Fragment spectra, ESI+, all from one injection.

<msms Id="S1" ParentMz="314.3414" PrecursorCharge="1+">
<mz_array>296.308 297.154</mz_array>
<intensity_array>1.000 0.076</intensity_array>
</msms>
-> Best ion formula, uncertain: C20H44NO+. This scan alone may not settle the call. Estimated probability 0.64. Elutes at 50.7 min.

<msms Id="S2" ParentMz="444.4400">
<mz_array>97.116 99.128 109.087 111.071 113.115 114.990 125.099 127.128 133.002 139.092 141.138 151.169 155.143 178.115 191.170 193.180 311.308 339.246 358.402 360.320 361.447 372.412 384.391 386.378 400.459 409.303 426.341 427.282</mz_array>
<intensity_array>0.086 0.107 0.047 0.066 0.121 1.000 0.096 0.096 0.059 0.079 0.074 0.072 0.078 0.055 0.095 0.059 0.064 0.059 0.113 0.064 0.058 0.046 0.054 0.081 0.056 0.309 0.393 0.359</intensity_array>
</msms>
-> Best ion formula, uncertain: C27H58NO3+. This scan alone may not settle the call. Much of the strong signal is not assigned to this ion. Elutes at 50.8 min.

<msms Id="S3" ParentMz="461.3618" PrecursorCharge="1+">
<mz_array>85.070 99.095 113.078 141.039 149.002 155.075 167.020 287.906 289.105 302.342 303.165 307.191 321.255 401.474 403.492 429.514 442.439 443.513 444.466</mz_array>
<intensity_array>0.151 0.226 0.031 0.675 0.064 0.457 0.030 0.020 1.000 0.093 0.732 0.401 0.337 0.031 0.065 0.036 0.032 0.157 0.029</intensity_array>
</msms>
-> Ion formula C29H49O4+; adduct and structure open. This scan alone may not settle the call. Much of the strong signal is not assigned to this ion. Elutes at 50.8 min.

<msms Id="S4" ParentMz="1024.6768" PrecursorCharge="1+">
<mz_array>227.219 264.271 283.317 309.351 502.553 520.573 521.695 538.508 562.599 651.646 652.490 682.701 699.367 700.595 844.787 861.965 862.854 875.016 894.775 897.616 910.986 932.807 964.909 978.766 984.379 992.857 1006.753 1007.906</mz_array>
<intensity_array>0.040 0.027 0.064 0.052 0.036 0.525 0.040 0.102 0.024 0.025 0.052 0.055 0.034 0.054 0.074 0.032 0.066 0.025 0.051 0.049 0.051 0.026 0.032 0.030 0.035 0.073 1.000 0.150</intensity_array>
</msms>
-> Best ion formula, uncertain: C52H98NO18+. Much of the strong signal is not assigned to this ion. Elutes at 51.0 min.

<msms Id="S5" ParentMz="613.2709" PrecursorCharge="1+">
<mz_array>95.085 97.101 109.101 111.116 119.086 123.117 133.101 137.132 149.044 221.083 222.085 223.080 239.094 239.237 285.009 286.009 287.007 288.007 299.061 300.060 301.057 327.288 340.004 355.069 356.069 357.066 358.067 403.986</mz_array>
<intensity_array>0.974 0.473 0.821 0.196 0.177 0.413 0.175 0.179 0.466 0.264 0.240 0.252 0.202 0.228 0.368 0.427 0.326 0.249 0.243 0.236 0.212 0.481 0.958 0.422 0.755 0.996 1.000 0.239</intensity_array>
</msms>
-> Small ions: 137.132 C10H17+, 133.101 C10H13+, 123.117 C9H15+, 119.086 C9H11+, 111.116 C8H15+, 109.101 C8H13+, 97.101 C7H13+, 95.085 C7H11+. No formula scored well. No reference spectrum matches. Elutes at 51.0 min.

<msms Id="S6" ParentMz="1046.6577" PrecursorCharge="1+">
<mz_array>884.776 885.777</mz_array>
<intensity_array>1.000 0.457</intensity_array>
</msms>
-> Best ion formula, uncertain: C52H97NNaO18+. This scan alone may not settle the call. Elutes at 51.0 min.

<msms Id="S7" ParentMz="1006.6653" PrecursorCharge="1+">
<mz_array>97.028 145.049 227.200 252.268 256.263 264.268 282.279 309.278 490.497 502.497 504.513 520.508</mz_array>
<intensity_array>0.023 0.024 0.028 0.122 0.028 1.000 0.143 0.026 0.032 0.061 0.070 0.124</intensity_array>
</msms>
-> Tentatively iGb3Cer d18:1/16:0, CCCCCCCCCCCCCC=CC(O)C(COC1OC(CO)C(OC2OC(CO)C(O)C(OC3OC(CO)C(O)C(O)C3O)C2O)C(O)C1O)NC(=O)CCCCCCCCCCCCCCC or a related isomer (C52H97NO18, [M+H-H2O]+). Class: Sphingolipids. Estimated probability 0.53. Elutes at 51.2 min.
Annotated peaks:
- 252.268 C17H34N+
- 264.268 C18H34N+
- 282.279 C18H36NO+
- 502.497 C34H64NO+
- 504.513 C34H66NO+
Structure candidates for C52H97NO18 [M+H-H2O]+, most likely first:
- CCCCCCCCCCCCCC=CC(O)C(COC1OC(CO)C(OC2OC(CO)C(OC3OC(CO)C(O)C(O)C3O)C(O)C2O)C(O)C1O)NC(=O)CCCCCCCCCCCCCCC 0.24
- iGb3Cer d18:1/16:0, CCCCCCCCCCCCCC=CC(O)C(COC1OC(CO)C(OC2OC(CO)C(O)C(OC3OC(CO)C(O)C(O)C3O)C2O)C(O)C1O)NC(=O)CCCCCCCCCCCCCCC 0.06
- CCCCCCCCCCCCCC=CC(O)C(COC1OC(COC2OC(COC3OC(CO)C(O)C(O)C3O)C(O)C(O)C2O)C(O)C(O)C1O)NC(=O)CCCCCCCCCCCCCCC 0.04
- something else 0.66

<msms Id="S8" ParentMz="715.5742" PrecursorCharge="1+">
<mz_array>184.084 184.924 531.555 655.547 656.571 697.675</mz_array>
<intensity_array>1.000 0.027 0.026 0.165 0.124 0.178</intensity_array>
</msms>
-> Best ion formula, uncertain: C40H80N2O6P+. Estimated probability 0.51. Elutes at 51.3 min.
Annotated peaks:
- 184.084 C8H12N2O3+•
- 656.571 C39H79NO4P+ loss of CHNO2

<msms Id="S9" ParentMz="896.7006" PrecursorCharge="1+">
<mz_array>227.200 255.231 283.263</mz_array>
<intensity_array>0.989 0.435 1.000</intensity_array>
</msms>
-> Tentatively CCCCCCCCCCCCCCCC(=O)OCCOCCOCCOCCOCCOCCOCCOCCOCCOCCOC(=O)CCCCCCCCCCC or a related isomer (C48H94O13, [M+NH4]+). Class: Glycerolipids. Estimated probability 0.62. Elutes at 51.3 min.
Annotated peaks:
- 227.200 C14H27O2+
- 255.231 C16H31O2+
- 283.263 C18H35O2+
Structure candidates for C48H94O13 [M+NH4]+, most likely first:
- CCCCCCCCCCCCCCCC(=O)OCCOCCOCCOCCOCCOCCOCCOCCOCCOCCOC(=O)CCCCCCCCCCC 0.62
- something else 0.38

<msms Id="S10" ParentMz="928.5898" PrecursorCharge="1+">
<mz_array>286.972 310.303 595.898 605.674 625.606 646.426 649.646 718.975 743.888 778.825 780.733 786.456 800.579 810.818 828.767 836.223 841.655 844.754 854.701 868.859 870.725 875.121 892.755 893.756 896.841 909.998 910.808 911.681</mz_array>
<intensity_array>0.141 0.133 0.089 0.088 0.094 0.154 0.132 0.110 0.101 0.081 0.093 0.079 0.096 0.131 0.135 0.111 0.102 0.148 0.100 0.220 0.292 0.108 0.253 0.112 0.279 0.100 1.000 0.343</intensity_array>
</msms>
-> Best ion formula, uncertain: C49H87NO13P+. Much of the strong signal is not assigned to this ion. Elutes at 51.5 min.

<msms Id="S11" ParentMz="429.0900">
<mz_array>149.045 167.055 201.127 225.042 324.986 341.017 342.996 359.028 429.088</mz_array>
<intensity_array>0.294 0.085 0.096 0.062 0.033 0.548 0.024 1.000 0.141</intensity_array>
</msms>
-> Reads as siloxane background ion. Estimated probability 0.95. Elutes at 51.6 min.

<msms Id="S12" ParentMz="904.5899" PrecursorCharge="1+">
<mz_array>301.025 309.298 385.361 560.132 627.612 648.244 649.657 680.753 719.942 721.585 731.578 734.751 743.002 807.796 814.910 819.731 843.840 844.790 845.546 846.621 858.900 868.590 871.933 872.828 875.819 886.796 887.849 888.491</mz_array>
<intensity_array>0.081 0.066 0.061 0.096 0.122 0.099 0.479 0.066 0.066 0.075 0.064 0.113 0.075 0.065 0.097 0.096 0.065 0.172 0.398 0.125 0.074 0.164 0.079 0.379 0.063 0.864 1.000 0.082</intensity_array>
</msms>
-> Best ion formula, uncertain: C47H87NO13P+. Much of the strong signal is not assigned to this ion. Elutes at 51.8 min.

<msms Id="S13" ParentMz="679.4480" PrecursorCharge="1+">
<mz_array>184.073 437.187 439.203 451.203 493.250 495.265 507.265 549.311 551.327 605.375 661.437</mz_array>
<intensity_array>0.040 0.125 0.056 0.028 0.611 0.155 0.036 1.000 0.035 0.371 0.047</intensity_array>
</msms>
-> Tentative formulas, best first: C42H64O5P+ (100% of fragment height). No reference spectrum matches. Elutes at 51.8 min.

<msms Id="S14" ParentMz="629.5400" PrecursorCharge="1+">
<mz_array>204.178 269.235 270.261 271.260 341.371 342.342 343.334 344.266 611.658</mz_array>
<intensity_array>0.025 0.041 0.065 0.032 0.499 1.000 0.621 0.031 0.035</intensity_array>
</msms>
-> Best ion formula, uncertain: C41H71O4+. What was isolated is the M+2 isotope of that ion. Elutes at 51.9 min.

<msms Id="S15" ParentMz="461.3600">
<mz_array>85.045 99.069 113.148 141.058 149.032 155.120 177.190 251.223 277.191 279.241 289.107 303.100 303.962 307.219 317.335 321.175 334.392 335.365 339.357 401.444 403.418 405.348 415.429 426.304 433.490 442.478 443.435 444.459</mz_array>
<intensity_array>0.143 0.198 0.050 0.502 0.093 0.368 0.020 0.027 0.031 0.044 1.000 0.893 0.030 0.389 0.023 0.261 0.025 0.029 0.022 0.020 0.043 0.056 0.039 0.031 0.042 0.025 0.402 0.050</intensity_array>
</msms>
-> Ion formula C29H49O4+; adduct and structure open. This scan alone may not settle the call. Much of the strong signal is not assigned to this ion. Elutes at 52.1 min.

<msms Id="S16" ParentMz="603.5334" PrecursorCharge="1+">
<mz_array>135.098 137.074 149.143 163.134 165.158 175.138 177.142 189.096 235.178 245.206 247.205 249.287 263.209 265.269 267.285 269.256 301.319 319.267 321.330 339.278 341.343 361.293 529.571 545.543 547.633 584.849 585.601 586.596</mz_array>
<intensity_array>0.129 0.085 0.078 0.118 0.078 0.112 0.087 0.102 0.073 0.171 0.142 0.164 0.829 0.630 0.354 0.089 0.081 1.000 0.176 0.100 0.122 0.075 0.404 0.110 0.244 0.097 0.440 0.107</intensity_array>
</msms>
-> Best ion formula, uncertain: C39H71O4+. Elutes at 52.3 min.

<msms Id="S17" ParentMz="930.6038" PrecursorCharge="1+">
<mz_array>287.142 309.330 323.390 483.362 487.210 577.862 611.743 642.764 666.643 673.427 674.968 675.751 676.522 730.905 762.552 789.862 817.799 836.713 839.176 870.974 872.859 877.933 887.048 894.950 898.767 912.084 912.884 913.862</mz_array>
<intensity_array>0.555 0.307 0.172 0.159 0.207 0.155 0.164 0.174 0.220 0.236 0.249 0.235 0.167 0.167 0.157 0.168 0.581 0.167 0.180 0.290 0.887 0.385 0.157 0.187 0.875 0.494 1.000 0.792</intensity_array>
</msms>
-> Best ion formula, uncertain: C49H89NO13P+. This ion alone may not settle the call. Much of the strong signal is not assigned to this ion. Elutes at 52.4 min.

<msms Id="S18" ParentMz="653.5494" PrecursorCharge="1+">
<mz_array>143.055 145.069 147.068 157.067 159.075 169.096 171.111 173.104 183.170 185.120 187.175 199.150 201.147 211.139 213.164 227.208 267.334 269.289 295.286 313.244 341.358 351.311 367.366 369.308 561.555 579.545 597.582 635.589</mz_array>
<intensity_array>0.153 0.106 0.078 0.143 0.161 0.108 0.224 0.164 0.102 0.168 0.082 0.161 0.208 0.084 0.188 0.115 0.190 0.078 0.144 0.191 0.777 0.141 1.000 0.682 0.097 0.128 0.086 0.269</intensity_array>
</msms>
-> Ion formula C43H73O4+; adduct and structure open. This scan alone may not settle the call. Elutes at 52.4 min.

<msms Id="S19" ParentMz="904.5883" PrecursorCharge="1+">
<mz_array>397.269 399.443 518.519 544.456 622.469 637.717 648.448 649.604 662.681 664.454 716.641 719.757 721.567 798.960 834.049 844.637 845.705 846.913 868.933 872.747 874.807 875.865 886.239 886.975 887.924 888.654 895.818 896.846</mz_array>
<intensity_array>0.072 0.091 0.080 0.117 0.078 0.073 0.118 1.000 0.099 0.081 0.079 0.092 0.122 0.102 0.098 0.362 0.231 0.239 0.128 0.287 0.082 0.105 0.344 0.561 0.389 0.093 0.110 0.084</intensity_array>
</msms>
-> Tentatively the lipid PI 38:4 (C47H83O13P, [M+NH4]+). Elutes at 52.8 min.

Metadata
Species: Homo sapiens
Instrument: LTQ Orbitrap Velos
Time: 12 h
Treatment: icMERS-CoV infection
Method: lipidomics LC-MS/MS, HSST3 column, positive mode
Material: primary lung fibroblasts
Dataset: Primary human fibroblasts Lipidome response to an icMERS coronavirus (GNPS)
